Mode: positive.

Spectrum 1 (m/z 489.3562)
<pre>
489.3564; 100.0 C30H49O5+ (precursor)
201.1642; 19.9 C15H21+
187.1484; 17.6 C14H19+
189.1638; 15.1 C14H21+
95.0862; 14.9 C7H11+
407.3314; 14.9 C29H43O+
355.2629; 12.1 C24H35O2+
125.0962; 12.1 C8H13O+
81.0706; 11.2 C6H9+
107.0859; 10.8 C8H11+
</pre>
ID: Likely euscaphic acid, CC1CCC2(C(=O)O)CCC3(C)C(=CCC4C5(C)CC(O)C(O)C(C)(C)C5CCC43C)C2C1(C)O or a close isomer (C30H48O5, [M+H]+). Class: Prenol lipids. (p = 0.86). tR 5.4 min.
Chance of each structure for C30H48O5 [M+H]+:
- 46% euscaphic acid, CC1CCC2(C(=O)O)CCC3(C)C(=CCC4C5(C)CC(O)C(O)C(C)(C)C5CCC43C)C2C1(C)O
- 7% arjunic acid, CC1(C)CCC2(C(=O)O)CCC3(C)C(=CCC4C5(C)CC(O)C(O)C(C)(C)C5CCC43C)C2C1O
- 4% CC(C(=O)O)C1(O)CCC2C3=CCC4C5(C)CC(O)C(O)C(C)(C)C5CCC4(C)C3(C)CCC21C
- 4% CC1(C)CCC2(C(=O)O)CCC3(C)C(=CCC4C5(C)CC(O)C(O)C(C)(C)C5CCC43C)C2(O)C1
- 39% other

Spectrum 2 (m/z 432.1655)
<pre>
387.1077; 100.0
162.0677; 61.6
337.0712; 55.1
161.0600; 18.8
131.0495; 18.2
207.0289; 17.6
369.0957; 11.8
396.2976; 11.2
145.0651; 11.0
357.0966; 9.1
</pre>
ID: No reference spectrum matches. Ranked ion formulas (unconfirmed): C22H26NO8+, score 0.74. Assuming C22H26NO8+: fragments: 387.1077 C20H19O8+, 357.0966 C19H17O7+, 337.0712 C19H13O6+, 207.0289 C10H7O5+, 161.0600 C10H9O2+, 145.0651 C10H9O+, 131.0495 C9H7O+. Losses from the precursor: C2H7N to 387.1077. tR 4.3 min.

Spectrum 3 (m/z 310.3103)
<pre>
310.3106; 100.0 C20H40NO+ (precursor)
293.2114; 28.6
275.2008; 17.5
247.2055; 15.9
292.2996; 11.6 C20H38N+
280.3003; 10.5 C19H38N+
95.0862; 9.6 C7H11+
163.1123; 9.3
81.0706; 8.6 C6H9+
85.1020; 7.7 C6H13+
</pre>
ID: Ion formula probably C20H40NO+. (p = 0.53). tR 5.6 min.

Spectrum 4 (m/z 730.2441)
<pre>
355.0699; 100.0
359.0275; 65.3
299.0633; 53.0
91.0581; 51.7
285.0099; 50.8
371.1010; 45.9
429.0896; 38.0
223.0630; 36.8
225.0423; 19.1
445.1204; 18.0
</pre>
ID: Likely siloxane background ion. (p = 0.95). tR 8.6 min.

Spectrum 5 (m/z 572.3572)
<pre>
182.0814; 100.0 C9H12NO3+
136.0758; 60.2 C8H10NO+
165.0548; 49.5 C9H9O3+
337.2528; 19.0 C24H33O+
536.3367; 18.0 C33H46NO5+
518.3271; 17.1 C33H44NO4+
319.2415; 8.3 C24H31+
161.1325; 8.3 C12H17+
199.1485; 5.8 C15H19+
159.1173; 5.5 C12H15+
</pre>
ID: [M+H]+ of C33H49NO7; best candidate, uncertain: Tyr-CA, CC(CCC(=O)NC(Cc1ccc(O)cc1)C(=O)O)C1CCC2C3C(O)CC4CC(O)CCC4(C)C3CC(O)C12C. Class: Steroids and steroid derivatives. (p = 0.55). tR 4.7 min.
Chance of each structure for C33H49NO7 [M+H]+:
- 55% Tyr-CA, CC(CCC(=O)NC(Cc1ccc(O)cc1)C(=O)O)C1CCC2C3C(O)CC4CC(O)CCC4(C)C3CC(O)C12C
- 45% other

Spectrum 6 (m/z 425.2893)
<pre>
264.1706; 100.0
371.2581; 88.4 C24H35O3+
255.2106; 76.6
353.2474; 72.1 C24H33O2+
253.1951; 35.8
389.2689; 28.5 C24H37O4+
273.2210; 26.4 C19H29O+
159.1171; 21.2 C12H15+
145.1013; 19.1 C11H13+
147.1168; 18.2 C11H15+
</pre>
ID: Likely formula C24H40O6 ([M+H]+, ion C24H41O6+). Class: Steroids and steroid derivatives. (p = 0.90). tR 4.6 min.

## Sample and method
Sample origin: Mus musculus
Instrument: Q Exactive
Study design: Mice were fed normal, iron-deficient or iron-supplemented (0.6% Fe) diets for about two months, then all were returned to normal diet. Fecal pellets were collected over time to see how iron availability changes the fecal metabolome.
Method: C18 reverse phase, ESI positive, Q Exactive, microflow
Extract: methanol-water (4:1)
Treatment: iron-deficient diet
Time: day 68
Health: healthy
Material: feces
Data set: 09182020 Mouse diet study microflow
